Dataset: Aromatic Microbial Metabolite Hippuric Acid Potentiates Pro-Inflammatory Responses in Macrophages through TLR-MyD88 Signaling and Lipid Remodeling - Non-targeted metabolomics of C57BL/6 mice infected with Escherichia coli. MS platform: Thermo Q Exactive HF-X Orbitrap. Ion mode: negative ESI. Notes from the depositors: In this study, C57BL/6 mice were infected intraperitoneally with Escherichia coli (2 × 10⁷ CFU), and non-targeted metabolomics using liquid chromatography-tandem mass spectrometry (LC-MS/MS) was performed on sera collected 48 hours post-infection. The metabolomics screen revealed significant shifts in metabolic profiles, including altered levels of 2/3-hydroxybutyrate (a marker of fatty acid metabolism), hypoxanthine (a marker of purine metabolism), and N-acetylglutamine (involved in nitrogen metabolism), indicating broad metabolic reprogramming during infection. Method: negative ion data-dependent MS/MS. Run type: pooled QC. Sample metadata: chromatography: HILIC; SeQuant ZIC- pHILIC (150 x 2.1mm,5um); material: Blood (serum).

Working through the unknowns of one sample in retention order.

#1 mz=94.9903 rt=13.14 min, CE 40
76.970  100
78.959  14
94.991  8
Best ion formula, uncertain: CH4O3P-. Much of the strong signal is not assigned to this ion. The spectrum may be mixed.

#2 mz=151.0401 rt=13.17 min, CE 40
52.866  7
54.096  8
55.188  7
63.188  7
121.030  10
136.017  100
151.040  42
Ion C8H7O3-, likely [M-H]- of C8H8O3; structure open.
Chance of each structure for C8H8O3 [M-H]-: Methyl salicylate, COC(=O)c1ccccc1O: 11% | Vanillin, COc1cc(C=O)ccc1O: 9% | 2-hydroxy-4-methoxybenzaldehyde, COc1ccc(C=O)c(O)c1: 4% | none of these: 76%
Annotated peaks: 151.040 C8H7O3- precursor | 136.017 C7H4O3-• | 121.030 C7H5O2-

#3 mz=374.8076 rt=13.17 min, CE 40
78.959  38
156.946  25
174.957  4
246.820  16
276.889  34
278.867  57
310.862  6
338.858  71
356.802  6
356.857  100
Likely inorganic or metal-containing ion. The spectrum may be mixed.

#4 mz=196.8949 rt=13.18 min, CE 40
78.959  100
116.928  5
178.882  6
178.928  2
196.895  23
Likely inorganic or metal-containing ion. The spectrum may be mixed.

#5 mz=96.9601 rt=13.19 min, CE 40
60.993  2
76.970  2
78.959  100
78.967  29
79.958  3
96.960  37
Likely inorganic or metal-containing ion. The spectrum may be mixed.

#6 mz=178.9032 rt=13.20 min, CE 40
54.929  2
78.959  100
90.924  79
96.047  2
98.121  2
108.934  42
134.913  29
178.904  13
Likely inorganic or metal-containing ion.

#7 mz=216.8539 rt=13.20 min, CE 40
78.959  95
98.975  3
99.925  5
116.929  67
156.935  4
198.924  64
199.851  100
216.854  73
Likely inorganic or metal-containing ion. The spectrum may be mixed.

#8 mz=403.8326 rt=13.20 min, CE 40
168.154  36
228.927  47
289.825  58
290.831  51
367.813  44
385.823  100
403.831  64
Likely inorganic or metal-containing ion.

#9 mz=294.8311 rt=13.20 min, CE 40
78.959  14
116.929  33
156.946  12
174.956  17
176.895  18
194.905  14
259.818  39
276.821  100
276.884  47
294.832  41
Likely inorganic or metal-containing ion.

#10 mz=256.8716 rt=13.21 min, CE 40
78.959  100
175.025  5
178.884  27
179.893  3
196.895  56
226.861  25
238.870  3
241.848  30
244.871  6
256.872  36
Likely inorganic or metal-containing ion.

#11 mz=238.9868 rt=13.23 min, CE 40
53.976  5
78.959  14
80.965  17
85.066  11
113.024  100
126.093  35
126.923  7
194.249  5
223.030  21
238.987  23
No confident formula. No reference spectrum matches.

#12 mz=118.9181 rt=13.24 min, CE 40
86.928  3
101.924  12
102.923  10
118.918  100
Likely inorganic or metal-containing ion. This scan alone may not settle the call.

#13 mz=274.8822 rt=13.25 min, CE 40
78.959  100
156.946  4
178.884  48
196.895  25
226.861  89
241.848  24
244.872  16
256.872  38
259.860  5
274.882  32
Likely inorganic or metal-containing ion.

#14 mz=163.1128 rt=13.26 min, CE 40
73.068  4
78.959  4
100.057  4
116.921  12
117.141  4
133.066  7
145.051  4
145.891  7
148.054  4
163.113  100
Best ion formula, uncertain: C11H15O-. This scan alone may not settle the call. The spectrum may be mixed.

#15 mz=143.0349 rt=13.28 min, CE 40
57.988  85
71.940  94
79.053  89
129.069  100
Best ion formula, uncertain: C6H7O4-. The spectrum may be mixed.
